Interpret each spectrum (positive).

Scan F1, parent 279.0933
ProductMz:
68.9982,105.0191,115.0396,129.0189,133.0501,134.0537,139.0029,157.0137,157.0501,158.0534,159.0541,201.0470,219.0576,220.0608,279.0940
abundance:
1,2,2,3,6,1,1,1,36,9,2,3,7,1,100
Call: Tentative composition C18H16OP+. Eluted at 0.2 min.

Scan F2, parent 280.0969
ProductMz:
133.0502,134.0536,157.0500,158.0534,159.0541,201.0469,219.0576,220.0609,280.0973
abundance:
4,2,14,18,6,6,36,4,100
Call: Tentative composition C18H16OP+. The selected precursor is its M+1 isotope peak. Eluted at 0.4 min.

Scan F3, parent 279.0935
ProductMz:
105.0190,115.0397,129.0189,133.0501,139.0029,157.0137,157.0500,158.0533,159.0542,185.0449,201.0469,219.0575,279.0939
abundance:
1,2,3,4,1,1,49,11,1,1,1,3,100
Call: Tentative composition C18H16OP+. Eluted at 0.8 min.

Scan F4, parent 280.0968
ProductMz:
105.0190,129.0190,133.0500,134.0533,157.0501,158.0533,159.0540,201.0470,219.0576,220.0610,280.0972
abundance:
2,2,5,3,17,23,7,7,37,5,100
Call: Tentative composition C18H16OP+. The selected precursor is its M+1 isotope peak. Eluted at 0.8 min.

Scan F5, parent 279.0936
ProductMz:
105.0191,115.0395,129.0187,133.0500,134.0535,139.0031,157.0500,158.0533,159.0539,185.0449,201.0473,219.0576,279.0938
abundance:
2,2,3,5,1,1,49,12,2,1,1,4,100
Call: Tentative composition C18H16OP+. Eluted at 1.2 min.

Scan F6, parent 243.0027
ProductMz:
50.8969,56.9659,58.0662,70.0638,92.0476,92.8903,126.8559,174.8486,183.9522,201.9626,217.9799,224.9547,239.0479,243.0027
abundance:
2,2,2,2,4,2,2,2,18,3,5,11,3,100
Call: Likely inorganic or metal-containing ion. Estimated probability 0.65. Eluted at 1.5 min.

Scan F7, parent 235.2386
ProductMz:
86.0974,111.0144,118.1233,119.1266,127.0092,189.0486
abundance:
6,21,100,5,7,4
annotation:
C5H12N+,-,C6H16NO+,-,-,-
Call: Tentative composition C12H31N2O2+. Estimated probability 0.51. Eluted at 1.5 min.

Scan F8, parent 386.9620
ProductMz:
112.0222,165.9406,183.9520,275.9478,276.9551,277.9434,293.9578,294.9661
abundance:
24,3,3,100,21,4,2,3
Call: Likely inorganic or metal-containing ion. Estimated probability 0.80. Eluted at 1.5 min.

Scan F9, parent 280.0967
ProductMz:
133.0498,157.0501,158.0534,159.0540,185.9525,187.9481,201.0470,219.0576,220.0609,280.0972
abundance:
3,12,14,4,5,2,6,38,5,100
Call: Tentative composition C18H16OP+. The selected precursor is its M+1 isotope peak. Eluted at 1.5 min.

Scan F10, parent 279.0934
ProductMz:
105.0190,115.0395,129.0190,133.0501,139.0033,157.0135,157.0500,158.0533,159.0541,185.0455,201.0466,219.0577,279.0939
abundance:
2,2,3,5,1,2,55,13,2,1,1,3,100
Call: Tentative composition C18H16OP+. Eluted at 1.7 min.

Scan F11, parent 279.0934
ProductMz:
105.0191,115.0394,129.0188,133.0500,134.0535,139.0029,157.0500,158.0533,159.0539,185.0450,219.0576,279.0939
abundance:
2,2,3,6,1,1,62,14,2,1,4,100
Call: Tentative composition C18H16OP+. Eluted at 2.6 min.

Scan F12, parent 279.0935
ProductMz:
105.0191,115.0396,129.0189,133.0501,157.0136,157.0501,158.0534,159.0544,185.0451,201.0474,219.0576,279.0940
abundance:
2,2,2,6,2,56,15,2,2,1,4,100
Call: Tentative composition C18H16OP+. Eluted at 3.3 min.

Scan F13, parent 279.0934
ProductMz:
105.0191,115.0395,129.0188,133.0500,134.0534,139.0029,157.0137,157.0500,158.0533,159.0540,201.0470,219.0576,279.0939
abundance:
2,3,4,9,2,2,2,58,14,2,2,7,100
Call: Tentative composition C18H16OP+. Eluted at 3.7 min.

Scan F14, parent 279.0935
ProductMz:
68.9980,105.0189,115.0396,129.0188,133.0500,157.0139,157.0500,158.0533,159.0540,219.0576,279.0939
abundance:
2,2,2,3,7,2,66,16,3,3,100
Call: Tentative composition C18H16OP+. Eluted at 4.6 min.

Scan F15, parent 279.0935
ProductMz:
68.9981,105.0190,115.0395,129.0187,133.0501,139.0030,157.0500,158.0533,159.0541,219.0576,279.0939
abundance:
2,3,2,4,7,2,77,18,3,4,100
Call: Tentative composition C18H16OP+. Eluted at 5.2 min.

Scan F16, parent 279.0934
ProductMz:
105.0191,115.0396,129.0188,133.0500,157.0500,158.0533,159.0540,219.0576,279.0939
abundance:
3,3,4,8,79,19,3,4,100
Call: Tentative composition C18H16OP+. Eluted at 5.7 min.

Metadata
Organism: Homo sapiens
MS platform: Q Exactive
Run details: material: cultured cells
Title: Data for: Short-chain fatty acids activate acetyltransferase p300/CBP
